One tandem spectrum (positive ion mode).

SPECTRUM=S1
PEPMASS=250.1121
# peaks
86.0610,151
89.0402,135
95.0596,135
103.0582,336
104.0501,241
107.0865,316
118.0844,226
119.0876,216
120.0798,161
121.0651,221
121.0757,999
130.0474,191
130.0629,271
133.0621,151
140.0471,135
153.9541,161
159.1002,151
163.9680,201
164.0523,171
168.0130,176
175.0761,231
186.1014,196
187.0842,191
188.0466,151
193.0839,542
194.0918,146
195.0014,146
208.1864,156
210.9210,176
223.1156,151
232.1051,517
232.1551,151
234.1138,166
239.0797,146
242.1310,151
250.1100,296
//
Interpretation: Precursor loses C2H5NO2 to 175.0761, C6H10O4 to 104.0501. By mass alone: 107.0865 C8H11+, 86.0610 C4H8NO+. RT 5.8 min.
